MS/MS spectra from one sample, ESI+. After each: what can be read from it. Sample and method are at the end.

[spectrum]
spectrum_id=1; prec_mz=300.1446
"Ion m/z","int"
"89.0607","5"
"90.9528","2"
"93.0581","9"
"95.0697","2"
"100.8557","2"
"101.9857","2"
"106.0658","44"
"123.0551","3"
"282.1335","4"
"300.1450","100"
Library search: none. Ranked ion formulas (unconfirmed): C14H22NO6+ (55% of fragment height). Top candidate: [M+H]+ of C14H21NO6. If C14H22NO6+: assigned ions: 106.0658 C7H8N+, 89.0607 C4H9O2+. Eluted at 12.0 min. Collision energy 40.

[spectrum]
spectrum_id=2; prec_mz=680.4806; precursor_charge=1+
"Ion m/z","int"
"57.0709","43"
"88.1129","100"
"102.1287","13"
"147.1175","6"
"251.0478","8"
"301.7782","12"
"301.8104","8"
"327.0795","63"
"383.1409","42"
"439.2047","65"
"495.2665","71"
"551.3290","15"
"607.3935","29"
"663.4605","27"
Tentative composition C42H67NO4P+. Estimated probability 0.55. Eluted at 12.0 min. Collision energy 40.
Peaks: 57.0709 = C4H9+ | 147.1175 = C11H15+ | 251.0478 = C12H12O4P+ | 327.0795 = C18H16O4P+ | 439.2047 = C26H32O4P+ | 607.3935 = C38H56O4P+

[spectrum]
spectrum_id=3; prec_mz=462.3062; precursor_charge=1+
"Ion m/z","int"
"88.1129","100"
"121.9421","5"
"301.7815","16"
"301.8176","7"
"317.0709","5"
Tentative composition C23H44NO8+. Estimated probability 0.51. Eluted at 12.0 min. Collision energy 40.
Peaks: 88.1129 = C5H14N+

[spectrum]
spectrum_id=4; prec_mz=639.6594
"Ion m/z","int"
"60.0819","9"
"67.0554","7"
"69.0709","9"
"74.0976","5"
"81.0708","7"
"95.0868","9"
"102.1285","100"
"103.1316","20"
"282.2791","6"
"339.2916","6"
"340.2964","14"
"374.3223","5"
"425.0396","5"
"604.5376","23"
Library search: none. No confident formula. Fragments with one fitting formula: 102.1285 C6H16N+, 81.0708 C6H9+, 69.0709 C5H9+. Eluted at 12.0 min. Collision energy 40.

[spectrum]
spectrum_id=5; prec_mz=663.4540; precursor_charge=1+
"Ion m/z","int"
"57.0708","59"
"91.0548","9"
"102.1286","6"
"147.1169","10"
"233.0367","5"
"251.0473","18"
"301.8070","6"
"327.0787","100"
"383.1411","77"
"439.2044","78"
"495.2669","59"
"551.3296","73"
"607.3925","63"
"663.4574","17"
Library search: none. No confident formula. Fragments with one fitting formula: 102.1286 C6H16N+, 91.0548 C7H7+. Eluted at 12.0 min. Collision energy 40.

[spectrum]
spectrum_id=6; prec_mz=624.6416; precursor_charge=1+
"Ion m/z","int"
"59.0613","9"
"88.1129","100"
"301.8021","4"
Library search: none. Ranked ion formulas (unconfirmed): C39H82N3O2+ (50% of fragment height). Fragments with one fitting formula: 88.1129 C5H14N+. Eluted at 12.0 min. Collision energy 40.

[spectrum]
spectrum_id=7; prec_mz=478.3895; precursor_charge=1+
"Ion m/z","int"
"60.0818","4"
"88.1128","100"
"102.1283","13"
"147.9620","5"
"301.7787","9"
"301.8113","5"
Tentative composition C29H52NO4+. Estimated probability 0.84. Eluted at 12.0 min. Collision energy 40.
Peaks: 60.0818 = C3H10N+ | 88.1128 = C5H14N+ | 102.1283 = C6H16N+

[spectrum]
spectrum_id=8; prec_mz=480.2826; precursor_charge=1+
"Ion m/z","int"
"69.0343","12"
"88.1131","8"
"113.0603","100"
Tentatively C=C(C)C(=O)OCCOCCOCCOCCOCCOCCOCCOC(=O)C(=C)C (C22H38O10, [M+NH4]+). Likely class: Carboxylic acids and derivatives. Estimated probability 0.55. Eluted at 12.0 min. Collision energy 40.
Candidates for C22H38O10 [M+NH4]+, with the chance of each: C=C(C)C(=O)OCCOCCOCCOCCOCCOCCOCCOC(=O)C(=C)C: 0.55 | something else: 0.45
Peaks: 69.0343 = C4H5O+ | 113.0603 = C6H9O2+

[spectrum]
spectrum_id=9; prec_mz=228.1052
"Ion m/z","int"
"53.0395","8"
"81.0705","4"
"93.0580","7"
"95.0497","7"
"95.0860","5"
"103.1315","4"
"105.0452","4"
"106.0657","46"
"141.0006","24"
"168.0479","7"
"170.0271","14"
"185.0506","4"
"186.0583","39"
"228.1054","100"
Reads as metal adduct ion. Estimated probability 0.63. Eluted at 12.0 min. Collision energy 40.

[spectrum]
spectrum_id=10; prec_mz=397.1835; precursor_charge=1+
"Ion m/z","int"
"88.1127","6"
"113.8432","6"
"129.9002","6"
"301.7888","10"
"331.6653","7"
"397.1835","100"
Ion formula C18H30NaO8+; adduct and structure open. This ion alone may not settle the call. Eluted at 12.0 min. Collision energy 40.

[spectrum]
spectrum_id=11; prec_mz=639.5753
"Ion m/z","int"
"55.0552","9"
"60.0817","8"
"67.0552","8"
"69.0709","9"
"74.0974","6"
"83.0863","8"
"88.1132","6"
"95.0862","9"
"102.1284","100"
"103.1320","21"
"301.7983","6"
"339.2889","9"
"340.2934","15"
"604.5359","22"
Ion formula C39H76NO5+; adduct and structure open. Likely class: Glycerolipids. What was isolated is the M+1 isotope of that ion. Estimated probability 0.98. Eluted at 12.0 min. Collision energy 40.

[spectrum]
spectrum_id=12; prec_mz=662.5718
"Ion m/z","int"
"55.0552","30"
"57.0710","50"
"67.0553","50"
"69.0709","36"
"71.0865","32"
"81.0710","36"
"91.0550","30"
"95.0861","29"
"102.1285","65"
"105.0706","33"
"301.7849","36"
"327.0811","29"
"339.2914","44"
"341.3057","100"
Ion formula C41H76NO5+; adduct and structure open. Likely class: Glycerolipids. Estimated probability 0.95. Eluted at 12.0 min. Collision energy 40.
Peaks: 55.0552 = C4H7+ | 57.0710 = C4H9+ | 67.0553 = C5H7+ | 69.0709 = C5H9+ | 71.0865 = C5H11+ | 81.0710 = C6H9+ | 91.0550 = C7H7+ | 95.0861 = C7H11+ | 105.0706 = C8H9+ | 339.2914 = C21H39O3+

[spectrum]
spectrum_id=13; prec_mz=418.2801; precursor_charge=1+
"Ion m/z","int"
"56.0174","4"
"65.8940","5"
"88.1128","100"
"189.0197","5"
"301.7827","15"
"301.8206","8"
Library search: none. Ranked ion formulas (unconfirmed): C21H40NO7+ (52% of fragment height). Fragments with one fitting formula: 88.1128 C5H14N+. Eluted at 12.0 min. Collision energy 40.

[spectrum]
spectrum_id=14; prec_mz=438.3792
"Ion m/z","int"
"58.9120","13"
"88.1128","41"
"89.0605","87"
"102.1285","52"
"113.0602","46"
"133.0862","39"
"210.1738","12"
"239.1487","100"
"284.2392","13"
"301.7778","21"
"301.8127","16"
Tentative composition C23H52NO6+. Likely class: Organooxygen compounds. Estimated probability 0.75. Eluted at 12.0 min. Collision energy 40.
Peaks: 113.0602 = C6H9O2+

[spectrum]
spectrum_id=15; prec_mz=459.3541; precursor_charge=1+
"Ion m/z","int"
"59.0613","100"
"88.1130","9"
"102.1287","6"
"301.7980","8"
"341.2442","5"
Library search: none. No confident formula. Fragments with one fitting formula: 102.1287 C6H16N+, 88.1130 C5H14N+. Eluted at 12.0 min. Collision energy 40.

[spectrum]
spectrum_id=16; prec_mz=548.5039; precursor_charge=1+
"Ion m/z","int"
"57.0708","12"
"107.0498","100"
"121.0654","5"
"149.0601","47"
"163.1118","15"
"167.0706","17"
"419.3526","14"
Likely Irganox 1076, CCCCCCCCCCCCCCCCCCOC(=O)CCc1cc(C(C)(C)C)c(O)c(C(C)(C)C)c1 or a close isomer (C35H62O3, [M+NH4]+). Likely class: Fatty Acyls. Estimated probability 0.82. Eluted at 12.0 min. Collision energy 40.
Candidates for C35H62O3 [M+NH4]+, with the chance of each: Irganox 1076, CCCCCCCCCCCCCCCCCCOC(=O)CCc1cc(C(C)(C)C)c(O)c(C(C)(C)C)c1: 0.82 | something else: 0.18
Peaks: 57.0708 = C4H9+ | 107.0498 = C7H7O+ | 121.0654 = C8H9O+ | 149.0601 = C9H9O2+ | 163.1118 = C11H15O+ | 167.0706 = C9H11O3+

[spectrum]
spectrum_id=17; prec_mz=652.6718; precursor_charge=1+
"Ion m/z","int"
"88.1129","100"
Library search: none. Ranked ion formulas (unconfirmed): C41H86N3O2+ (51% of fragment height). Fragments with one fitting formula: 88.1129 C5H14N+. Eluted at 12.0 min. Collision energy 40.

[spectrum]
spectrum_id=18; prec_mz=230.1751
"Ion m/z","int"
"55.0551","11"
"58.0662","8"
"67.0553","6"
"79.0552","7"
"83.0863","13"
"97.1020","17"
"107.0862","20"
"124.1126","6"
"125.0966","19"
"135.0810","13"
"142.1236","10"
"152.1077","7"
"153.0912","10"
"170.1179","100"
Ion C12H24NO3+, likely [M+H]+ of C12H23NO3; structure open. Likely class: Fatty Acyls. Estimated probability 0.78. Eluted at 12.0 min. Collision energy 40.
Peaks: 55.0551 = C4H7+ | 58.0662 = C3H8N+ | 67.0553 = C5H7+ | 79.0552 = C6H7+ | 83.0863 = C6H11+ | 97.1020 = C7H13+ | 107.0862 = C8H11+ | 124.1126 = C8H14N+ | 125.0966 = C8H13O+ | 135.0810 = C9H11O+ | 142.1236 = C8H16NO+ | 152.1077 = C9H14NO+ | 153.0912 = C9H13O2+ | 170.1179 = C9H16NO2+

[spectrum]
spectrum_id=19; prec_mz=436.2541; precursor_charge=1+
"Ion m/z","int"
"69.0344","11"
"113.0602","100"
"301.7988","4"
[M+NH4]+ of C20H34O9; a weak lead is C=C(C)C(=O)OCCOCCOCCOCCOCCOCCOC(=O)C(=C)C or something close to it. Likely class: Carboxylic acids and derivatives. Estimated probability 0.51. Eluted at 12.1 min. Collision energy 40.
Candidates for C20H34O9 [M+NH4]+, with the chance of each: C=C(C)C(=O)OCCOCCOCCOCCOCCOCCOC(=O)C(=C)C: 0.30 | something else: 0.70
Peaks: 69.0344 = C4H5O+ | 113.0602 = C6H9O2+

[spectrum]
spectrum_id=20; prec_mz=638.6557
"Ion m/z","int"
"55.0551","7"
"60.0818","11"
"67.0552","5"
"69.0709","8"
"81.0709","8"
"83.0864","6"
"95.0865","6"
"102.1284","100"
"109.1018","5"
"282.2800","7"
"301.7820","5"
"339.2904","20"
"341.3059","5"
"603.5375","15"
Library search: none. Ranked ion formulas (unconfirmed): C40H84N3O2+ (68% of fragment height). Fragments with one fitting formula: 102.1284 C6H16N+, 95.0865 C7H11+, 83.0864 C6H11+, 81.0709 C6H9+, 67.0552 C5H7+, 55.0551 C4H7+. The spectrum may be mixed. Eluted at 12.1 min. Collision energy 40.

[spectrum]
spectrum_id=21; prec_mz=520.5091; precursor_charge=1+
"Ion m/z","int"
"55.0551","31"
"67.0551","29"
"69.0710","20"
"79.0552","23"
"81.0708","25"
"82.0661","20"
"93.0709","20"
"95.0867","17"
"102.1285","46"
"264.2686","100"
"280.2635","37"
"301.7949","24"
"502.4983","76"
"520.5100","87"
Ion formula C34H66NO2+; adduct and structure open. Estimated probability 0.99. Eluted at 12.1 min. Collision energy 40.
Peaks: 55.0551 = C4H7+ | 67.0551 = C5H7+ | 69.0710 = C5H9+ | 79.0552 = C6H7+ | 81.0708 = C6H9+ | 82.0661 = C5H8N+ | 93.0709 = C7H9+ | 95.0867 = C7H11+ | 102.1285 = C6H16N+ | 520.5100 = C34H66NO2+ precursor

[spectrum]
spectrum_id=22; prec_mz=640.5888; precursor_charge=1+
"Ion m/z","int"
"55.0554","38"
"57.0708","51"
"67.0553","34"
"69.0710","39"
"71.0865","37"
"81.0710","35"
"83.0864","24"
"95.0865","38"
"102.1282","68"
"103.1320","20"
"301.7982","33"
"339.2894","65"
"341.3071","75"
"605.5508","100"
Tentative composition C39H78NO5+. Estimated probability 0.79. Eluted at 12.1 min. Collision energy 40.
Peaks: 55.0554 = C4H7+ | 57.0708 = C4H9+ | 67.0553 = C5H7+ | 69.0710 = C5H9+ | 71.0865 = C5H11+ | 81.0710 = C6H9+ | 83.0864 = C6H11+ | 95.0865 = C7H11+ | 341.3071 = C21H41O3+

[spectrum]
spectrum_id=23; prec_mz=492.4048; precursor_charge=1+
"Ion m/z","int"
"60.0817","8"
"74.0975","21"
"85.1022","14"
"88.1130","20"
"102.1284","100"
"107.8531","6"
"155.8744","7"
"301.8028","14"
Tentative composition C30H54NO4+. Estimated probability 0.74. Eluted at 12.1 min. Collision energy 40.
Peaks: 85.1022 = C6H13+

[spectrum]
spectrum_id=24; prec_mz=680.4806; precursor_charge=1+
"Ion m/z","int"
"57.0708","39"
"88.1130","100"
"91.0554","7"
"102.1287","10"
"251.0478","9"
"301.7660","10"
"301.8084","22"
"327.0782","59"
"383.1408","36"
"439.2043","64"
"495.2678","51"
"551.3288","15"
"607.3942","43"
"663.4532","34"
Tentative composition C42H67NO4P+. Estimated probability 0.55. Eluted at 12.1 min. Collision energy 40.
Peaks: 57.0708 = C4H9+ | 91.0554 = C7H7+ | 251.0478 = C12H12O4P+ | 495.2678 = C30H40O4P+ | 607.3942 = C38H56O4P+

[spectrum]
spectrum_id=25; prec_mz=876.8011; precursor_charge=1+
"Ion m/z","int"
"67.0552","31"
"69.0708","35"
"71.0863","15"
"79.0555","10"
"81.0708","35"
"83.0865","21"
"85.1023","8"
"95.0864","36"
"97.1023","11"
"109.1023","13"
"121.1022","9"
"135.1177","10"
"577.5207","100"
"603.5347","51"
Ion formula C55H106NO6+; adduct and structure open. Likely class: Glycerolipids. Estimated probability 1.00. Eluted at 12.1 min. Collision energy 40.
Peaks: 67.0552 = C5H7+ | 69.0708 = C5H9+ | 71.0863 = C5H11+ | 79.0555 = C6H7+ | 81.0708 = C6H9+ | 83.0865 = C6H11+ | 85.1023 = C6H13+ | 95.0864 = C7H11+ | 97.1023 = C7H13+ | 109.1023 = C8H13+ | 121.1022 = C9H13+ | 135.1177 = C10H15+

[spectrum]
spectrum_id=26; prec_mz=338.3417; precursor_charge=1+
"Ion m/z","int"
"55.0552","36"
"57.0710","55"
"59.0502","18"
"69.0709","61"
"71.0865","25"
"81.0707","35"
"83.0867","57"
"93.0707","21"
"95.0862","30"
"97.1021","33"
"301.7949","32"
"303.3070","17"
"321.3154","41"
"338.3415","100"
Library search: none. No confident formula. Mass differences fit H2O + NH3 to 303.3070. Fragments with one fitting formula: 97.1021 C7H13+, 95.0862 C7H11+, 93.0707 C7H9+, 81.0707 C6H9+, 69.0709 C5H9+. Eluted at 12.1 min. Collision energy 40.

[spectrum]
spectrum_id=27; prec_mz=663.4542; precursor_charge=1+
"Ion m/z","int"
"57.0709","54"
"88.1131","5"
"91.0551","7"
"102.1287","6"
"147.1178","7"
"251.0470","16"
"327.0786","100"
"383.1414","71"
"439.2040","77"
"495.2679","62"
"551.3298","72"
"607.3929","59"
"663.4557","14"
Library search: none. No confident formula. Fragments with one fitting formula: 147.1178 C11H15+, 102.1287 C6H16N+, 91.0551 C7H7+. Eluted at 12.1 min. Collision energy 40.

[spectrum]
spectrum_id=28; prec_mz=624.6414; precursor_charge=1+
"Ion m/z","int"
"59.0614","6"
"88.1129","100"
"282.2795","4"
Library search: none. Ranked ion formulas (unconfirmed): C39H82N3O2+ (52% of fragment height). Fragments with one fitting formula: 88.1129 C5H14N+. Eluted at 12.1 min. Collision energy 40.

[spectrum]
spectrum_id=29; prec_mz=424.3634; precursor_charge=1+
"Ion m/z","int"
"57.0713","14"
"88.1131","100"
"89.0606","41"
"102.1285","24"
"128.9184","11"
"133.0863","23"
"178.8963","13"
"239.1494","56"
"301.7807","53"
Tentative composition C22H50NO6+. Likely class: Organooxygen compounds. Estimated probability 0.87. Eluted at 12.1 min. Collision energy 40.

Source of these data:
Instrument: Thermo Q Exactive HF hybrid Orbitrap
Run details: run type: blank
Project: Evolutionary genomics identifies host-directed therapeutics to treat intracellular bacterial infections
